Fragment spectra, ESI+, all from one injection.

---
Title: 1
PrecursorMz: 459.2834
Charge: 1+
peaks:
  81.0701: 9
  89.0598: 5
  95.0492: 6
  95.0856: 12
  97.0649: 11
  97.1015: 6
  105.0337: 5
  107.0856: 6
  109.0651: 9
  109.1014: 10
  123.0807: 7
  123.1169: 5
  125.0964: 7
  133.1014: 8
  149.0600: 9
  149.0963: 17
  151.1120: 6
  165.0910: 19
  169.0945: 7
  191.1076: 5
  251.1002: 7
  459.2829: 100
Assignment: Ion formula probably C24H40N2NaO5+. This ion alone may not settle the call. It comes off at 4.4 min.
Fragment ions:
m/z 459.2829 C24H40N2NaO5+ (precursor)
m/z 251.1002 C10H16N2NaO4+
m/z 191.1076 C12H15O2+
m/z 169.0945 C6H14N2NaO2+
m/z 165.0910 C10H13O2+
m/z 151.1120 C10H15O+
m/z 149.0963 C10H13O+
m/z 149.0600 C9H9O2+
m/z 133.1014 C10H13+
m/z 125.0964 C8H13O+
m/z 123.1169 C9H15+
m/z 123.0807 C8H11O+
m/z 109.1014 C8H13+
m/z 109.0651 C7H9O+
m/z 107.0856 C8H11+
m/z 105.0337 C7H5O+
m/z 97.1015 C7H13+
m/z 97.0649 C6H9O+
m/z 95.0856 C7H11+
m/z 95.0492 C6H7O+
m/z 81.0701 C6H9+

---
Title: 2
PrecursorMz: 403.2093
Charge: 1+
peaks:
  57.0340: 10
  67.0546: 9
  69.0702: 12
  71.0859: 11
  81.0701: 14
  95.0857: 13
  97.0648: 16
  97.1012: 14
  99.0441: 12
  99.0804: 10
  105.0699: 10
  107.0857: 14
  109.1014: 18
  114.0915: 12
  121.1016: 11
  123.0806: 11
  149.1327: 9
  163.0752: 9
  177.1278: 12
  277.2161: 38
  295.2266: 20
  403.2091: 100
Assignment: By mass alone: 149.1327 C11H17+, 123.0806 C8H11O+, 121.1016 C9H13+, 114.0915 C6H12NO+, 109.1014 C8H13+, 107.0857 C8H11+, 105.0699 C8H9+, 99.0804 C6H11O+, 99.0441 C5H7O2+, 97.1012 C7H13+, 97.0648 C6H9O+, 95.0857 C7H11+, 81.0701 C6H9+, 71.0859 C5H11+, 69.0702 C5H9+, 67.0546 C5H7+, 57.0340 C3H5O+. It comes off at 4.6 min.

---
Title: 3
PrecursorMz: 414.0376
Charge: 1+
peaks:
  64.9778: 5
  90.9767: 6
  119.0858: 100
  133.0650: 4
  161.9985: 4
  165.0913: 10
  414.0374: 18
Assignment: By mass alone: 165.0913 C10H13O2+, 119.0858 C9H11+. It comes off at 5.2 min.

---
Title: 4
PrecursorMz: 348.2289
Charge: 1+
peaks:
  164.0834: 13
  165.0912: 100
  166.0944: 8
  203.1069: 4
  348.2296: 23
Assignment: Tentative formulas, best first: C19H30N3O3+ 0.37; C17H35NO4P+ 0.08. It comes off at 5.3 min.

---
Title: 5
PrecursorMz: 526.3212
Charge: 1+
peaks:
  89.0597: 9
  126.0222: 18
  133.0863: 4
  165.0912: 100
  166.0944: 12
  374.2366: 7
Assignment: C28H48NO6S+; most likely C28H47NO6S as [M+H]+. No structure assigned. Class: Prenol lipids. It comes off at 5.4 min.
Fragment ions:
m/z 374.2366 C19H36NO4S+
m/z 165.0912 C10H13O2+
m/z 126.0222 C2H8NO3S+
Candidates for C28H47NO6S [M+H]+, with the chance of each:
Cc1c(C)c2c(c(C)c1O)CCC(C)(CCCC(C)CCCC(C)CCC(=O)NCCS(=O)(=O)O)O2 (in silico): 0.17
none of these: 0.83

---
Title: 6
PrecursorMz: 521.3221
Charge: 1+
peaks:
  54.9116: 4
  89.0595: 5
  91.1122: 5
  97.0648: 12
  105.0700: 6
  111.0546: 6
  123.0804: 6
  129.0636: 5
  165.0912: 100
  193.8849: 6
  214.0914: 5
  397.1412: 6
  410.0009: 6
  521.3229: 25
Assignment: By mass alone: 123.0804 C8H11O+, 105.0700 C8H9+, 97.0648 C6H9O+, 89.0595 C4H9O2+. It comes off at 6.7 min.
